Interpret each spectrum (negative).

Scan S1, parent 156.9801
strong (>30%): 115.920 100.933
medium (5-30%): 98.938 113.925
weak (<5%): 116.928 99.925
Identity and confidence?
Reads as inorganic or metal-containing ion. It comes off at 401 s. Energy setting: 40.

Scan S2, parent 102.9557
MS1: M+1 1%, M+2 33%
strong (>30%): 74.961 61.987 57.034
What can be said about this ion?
Reads as inorganic or metal-containing ion. A better scan would help confirm this. It comes off at 401 s. Energy setting: 40.

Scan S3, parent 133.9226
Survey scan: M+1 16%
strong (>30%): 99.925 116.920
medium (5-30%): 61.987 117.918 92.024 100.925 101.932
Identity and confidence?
Reads as inorganic or metal-containing ion. It comes off at 401 s. Energy setting: 40.

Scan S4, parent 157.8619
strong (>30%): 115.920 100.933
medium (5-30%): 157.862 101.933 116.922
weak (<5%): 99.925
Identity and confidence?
Reads as inorganic or metal-containing ion. It comes off at 402 s. Energy setting: 40.

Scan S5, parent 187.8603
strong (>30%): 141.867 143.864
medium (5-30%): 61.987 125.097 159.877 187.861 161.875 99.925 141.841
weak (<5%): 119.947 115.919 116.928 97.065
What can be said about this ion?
Reads as inorganic or metal-containing ion. It comes off at 402 s. Energy setting: 40.

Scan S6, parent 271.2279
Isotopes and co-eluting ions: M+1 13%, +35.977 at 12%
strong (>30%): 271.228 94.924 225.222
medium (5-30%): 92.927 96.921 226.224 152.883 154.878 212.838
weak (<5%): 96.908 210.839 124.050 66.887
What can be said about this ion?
Neutral losses: CH2O2 to 225.222. It comes off at 402 s. Energy setting: 40.

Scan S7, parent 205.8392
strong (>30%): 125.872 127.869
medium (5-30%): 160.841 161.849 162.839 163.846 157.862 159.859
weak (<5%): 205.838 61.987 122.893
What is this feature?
Reads as inorganic or metal-containing ion. It comes off at 402 s. Energy setting: 40.

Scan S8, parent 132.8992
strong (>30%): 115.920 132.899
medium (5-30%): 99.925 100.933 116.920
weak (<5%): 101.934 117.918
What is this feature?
Reads as inorganic or metal-containing ion. The spectrum may be mixed. It comes off at 401 s. Energy setting: 40.

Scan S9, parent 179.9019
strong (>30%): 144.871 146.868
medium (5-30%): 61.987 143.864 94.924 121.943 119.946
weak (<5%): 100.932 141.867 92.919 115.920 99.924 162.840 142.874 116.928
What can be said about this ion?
Reads as inorganic or metal-containing ion. The spectrum may be mixed. It comes off at 402 s. Energy setting: 40.

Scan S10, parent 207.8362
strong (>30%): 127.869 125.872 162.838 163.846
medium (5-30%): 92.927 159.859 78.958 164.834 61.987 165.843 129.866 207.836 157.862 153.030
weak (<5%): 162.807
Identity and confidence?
Reads as inorganic or metal-containing ion. It comes off at 402 s. Energy setting: 40.

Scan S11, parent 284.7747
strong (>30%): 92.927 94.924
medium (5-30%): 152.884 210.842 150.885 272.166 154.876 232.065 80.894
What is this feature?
Reads as inorganic or metal-containing ion. It comes off at 401 s. Energy setting: 40.

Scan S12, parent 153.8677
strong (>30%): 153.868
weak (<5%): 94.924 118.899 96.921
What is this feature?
Reads as inorganic or metal-containing ion. A better scan would help confirm this. It comes off at 401 s. Energy setting: 40.

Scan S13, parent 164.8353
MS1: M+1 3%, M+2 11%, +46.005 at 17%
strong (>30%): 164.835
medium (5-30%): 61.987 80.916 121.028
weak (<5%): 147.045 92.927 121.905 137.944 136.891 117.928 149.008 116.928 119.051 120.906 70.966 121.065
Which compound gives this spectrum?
Reads as inorganic or metal-containing ion. It comes off at 401 s. Energy setting: 40.

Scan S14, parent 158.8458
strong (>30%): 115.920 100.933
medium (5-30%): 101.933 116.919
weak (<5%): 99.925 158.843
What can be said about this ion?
Reads as inorganic or metal-containing ion. The spectrum may be mixed. It comes off at 401 s. Energy setting: 40.

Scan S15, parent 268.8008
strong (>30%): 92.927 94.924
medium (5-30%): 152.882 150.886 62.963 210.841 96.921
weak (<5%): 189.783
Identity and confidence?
Reads as inorganic or metal-containing ion. It comes off at 402 s. Energy setting: 40.

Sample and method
Sample origin: Homo sapiens
MS platform: Thermo Q Exactive HF-X Orbitrap
Genotype: non-targeting control shRNA
Material: gastric cancer cells
Strain: SNU-668 Erastin-resistant
Method: negative ion mode
Run details: treatment: Control; chromatography: Reversed phase; ACQUITY UPLC HSS T3 (100 x 2.1 mm, 1.8 µm)
Dataset: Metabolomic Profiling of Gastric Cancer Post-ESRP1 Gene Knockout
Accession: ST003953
